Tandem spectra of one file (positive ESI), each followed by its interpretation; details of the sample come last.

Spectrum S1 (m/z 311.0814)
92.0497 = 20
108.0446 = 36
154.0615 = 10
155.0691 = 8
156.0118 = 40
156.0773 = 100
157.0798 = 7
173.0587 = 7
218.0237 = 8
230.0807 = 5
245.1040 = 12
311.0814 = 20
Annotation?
Likely Sulfadimethoxine, COc1cc(NS(=O)(=O)c2ccc(N)cc2)nc(OC)n1 (C12H14N4O4S, [M+H]+). Retention 237 s.
Peaks:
92.0497 = C6H6N+ (*c1ccc(N)cc1)
108.0446 = C6H6NO+
154.0615 = C6H8N3O2+ (*Nc1cc(OC)nc(OC)n1)
156.0118 = C6H6NO2S+ (*S(=O)(=O)c1ccc(N)cc1)
156.0773 = C6H10N3O2+ (*Nc1cc(OC)nc(OC)n1)
218.0237 = C6H8N3O4S+ (*S(=O)(=O)Nc1cc(OC)nc(OC)n1)
245.1040 = C12H13N4O2+ loss of H2O2S
311.0814 = C12H15N4O4S+ precursor
Possible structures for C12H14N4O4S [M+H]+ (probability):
Sulfadimethoxine, COc1cc(NS(=O)(=O)c2ccc(N)cc2)nc(OC)n1 (79%)
sulphamoprine, COc1cc(OC)nc(NS(=O)(=O)c2ccc(N)cc2)n1 (9%)
Sulfadoxine, COc1ncnc(NS(=O)(=O)c2ccc(N)cc2)c1OC (5%)
none of these (7%)

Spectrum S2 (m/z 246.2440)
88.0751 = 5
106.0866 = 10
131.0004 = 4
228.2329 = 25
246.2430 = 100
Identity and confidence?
Tentative composition C14H32NO2+. Retention 276 s.
Peaks:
88.0751 = C4H10NO+ loss of C10H22O
106.0866 = C4H12NO2+ loss of C10H20
228.2329 = C14H30NO+ loss of H2O
246.2430 = C14H32NO2+ precursor
Possible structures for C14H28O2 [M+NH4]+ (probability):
Myristic acid, CCCCCCCCCCCCCC(=O)O (30%)
none of these (70%)

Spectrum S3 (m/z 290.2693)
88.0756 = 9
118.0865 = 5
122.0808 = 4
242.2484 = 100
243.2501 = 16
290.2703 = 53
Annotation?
Likely formula C16H35NO3 ([M+H]+, ion C16H36NO3+). Likely class: Organonitrogen compounds. Retention 324 s.
Peaks:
88.0756 = C4H10NO+
118.0865 = C5H12NO2+ loss of C11H24O
122.0808 = C4H12NO3+ loss of C12H24
242.2484 = C15H32NO+ loss of CH4O2
290.2703 = C16H36NO3+ precursor
Possible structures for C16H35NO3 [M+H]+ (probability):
N,N-bis(2-hydroxyethyl)dodecan-1-amine oxide, CCCCCCCCCCCC[N+]([O-])(CCO)CCO (46%)
none of these (54%)

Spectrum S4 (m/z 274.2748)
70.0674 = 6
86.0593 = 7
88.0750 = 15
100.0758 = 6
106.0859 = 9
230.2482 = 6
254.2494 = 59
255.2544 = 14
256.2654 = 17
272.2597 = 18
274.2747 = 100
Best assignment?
Ion formula C16H36NO2+; adduct and structure open. Retention 327 s.

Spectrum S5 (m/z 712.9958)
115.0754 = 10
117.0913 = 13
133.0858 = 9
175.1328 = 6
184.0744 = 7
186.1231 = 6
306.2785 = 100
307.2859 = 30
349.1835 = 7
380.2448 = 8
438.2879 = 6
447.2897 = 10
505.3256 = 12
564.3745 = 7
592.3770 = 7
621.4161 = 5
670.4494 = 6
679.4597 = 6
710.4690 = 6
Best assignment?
Fragments with one fitting formula: 117.0913 C6H13O2+, 115.0754 C6H11O2+. Formula: undetermined. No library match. Retention 582 s.

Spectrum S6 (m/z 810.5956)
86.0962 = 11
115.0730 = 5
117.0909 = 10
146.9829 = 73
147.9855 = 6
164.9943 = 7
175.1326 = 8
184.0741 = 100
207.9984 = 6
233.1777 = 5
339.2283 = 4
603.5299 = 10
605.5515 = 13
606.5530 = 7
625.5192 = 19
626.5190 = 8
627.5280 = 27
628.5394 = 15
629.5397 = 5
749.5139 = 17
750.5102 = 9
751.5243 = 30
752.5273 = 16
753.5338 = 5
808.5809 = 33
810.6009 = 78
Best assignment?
Ion formula C44H86NNaO8P+; adduct and structure open. A better scan would help confirm this. Retention 589 s.
Peaks:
86.0962 = C5H12N+
117.0909 = C6H13O2+
175.1326 = C9H19O3+
207.9984 = C3H8NNaO6P+
628.5394 = C35H76NNaO4P+ loss of C9H10O4
751.5243 = C41H77NaO8P+ loss of C3H9N
810.6009 = C44H86NNaO8P+ precursor

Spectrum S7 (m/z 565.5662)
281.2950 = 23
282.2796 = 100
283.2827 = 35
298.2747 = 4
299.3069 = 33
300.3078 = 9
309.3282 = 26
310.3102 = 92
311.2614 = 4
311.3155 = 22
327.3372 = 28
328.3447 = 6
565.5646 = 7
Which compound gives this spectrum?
[M+H]+ of C36H72N2O2; probably N-[2-(hexadecanoylamino)ethyl]octadecanamide, CCCCCCCCCCCCCCCCCC(=O)NCCNC(=O)CCCCCCCCCCCCCCC or a near isomer. Likely class: Fatty Acyls. Retention 597 s.
Peaks:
281.2950 = C18H37N2+
282.2796 = C18H36NO+
298.2747 = C18H36NO2+
299.3069 = C18H39N2O+
309.3282 = C20H41N2+
310.3102 = C20H40NO+
327.3372 = C20H43N2O+
565.5646 = C36H73N2O2+ precursor
Possible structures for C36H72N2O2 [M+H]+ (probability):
N-[2-(hexadecanoylamino)ethyl]octadecanamide, CCCCCCCCCCCCCCCCCC(=O)NCCNC(=O)CCCCCCCCCCCCCCC (73%)
none of these (27%)

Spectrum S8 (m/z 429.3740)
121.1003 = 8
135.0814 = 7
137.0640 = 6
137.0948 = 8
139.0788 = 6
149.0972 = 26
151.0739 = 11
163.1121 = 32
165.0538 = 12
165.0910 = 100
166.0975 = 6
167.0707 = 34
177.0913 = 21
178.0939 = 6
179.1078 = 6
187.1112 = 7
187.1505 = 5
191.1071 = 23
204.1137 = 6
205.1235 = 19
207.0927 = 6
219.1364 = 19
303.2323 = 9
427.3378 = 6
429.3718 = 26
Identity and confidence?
Ion formula C29H49O2+; adduct and structure open. Likely class: Prenol lipids. A better scan would help confirm this. Retention 618 s.
Peaks:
121.1003 = C9H13+
135.0814 = C9H11O+
163.1121 = C11H15O+
165.0910 = C10H13O2+
177.0913 = C11H13O2+
187.1112 = C13H15O+
191.1071 = C12H15O2+
303.2323 = C20H31O2+ loss of C9H18
429.3718 = C29H49O2+ precursor
Possible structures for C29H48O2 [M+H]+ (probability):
C=C(C)CCCC(C)CCCC(C)CCCC1(C)CCc2c(C)c(O)c(C)c(C)c2O1 (30%)
C=C(C)C(CCC(C)CCCC(C)C)CCC1(C)CCc2c(C)c(O)c(C)c(C)c2O1 (3%)
none of these (67%)

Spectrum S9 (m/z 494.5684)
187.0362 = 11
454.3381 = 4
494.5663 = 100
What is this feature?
Tentative composition C34H72N+. A better scan would help confirm this. Retention 631 s.

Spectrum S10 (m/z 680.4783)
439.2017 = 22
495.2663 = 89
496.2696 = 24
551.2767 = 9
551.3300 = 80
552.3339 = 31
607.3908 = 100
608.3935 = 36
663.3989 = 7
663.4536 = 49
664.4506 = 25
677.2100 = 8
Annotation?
Tentative composition C42H67NO4P+. Likely class: Organic phosphoric acids and derivatives. Retention 688 s.
Peaks:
439.2017 = C26H32O4P+
495.2663 = C30H40O4P+ loss of C12H27N
551.3300 = C34H48O4P+ loss of C8H19N
607.3908 = C38H56O4P+ loss of C4H11N
663.4536 = C42H64O4P+ loss of NH3
664.4506 = C41H63NO4P+ loss of CH4

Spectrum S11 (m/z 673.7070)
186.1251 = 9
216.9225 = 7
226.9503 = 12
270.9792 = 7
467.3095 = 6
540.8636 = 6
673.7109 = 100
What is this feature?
Likely inorganic or metal-containing ion. Retention 721 s.

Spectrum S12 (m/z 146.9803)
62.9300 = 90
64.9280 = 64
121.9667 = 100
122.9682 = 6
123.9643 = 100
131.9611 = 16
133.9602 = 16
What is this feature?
Likely inorganic or metal-containing ion. Retention 729 s.

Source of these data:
Source given for the study: food metagenome
Mass spectrometer: maXis
Preparation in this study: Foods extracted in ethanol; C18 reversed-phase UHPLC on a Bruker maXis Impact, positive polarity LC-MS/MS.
Sample metadata: method: C18 RP-UHPLC, positive mode, maXis Impact; material: food; extract: ethanol; dose: 10x dilution
Study: FOOD Project - Plate 1
MassIVE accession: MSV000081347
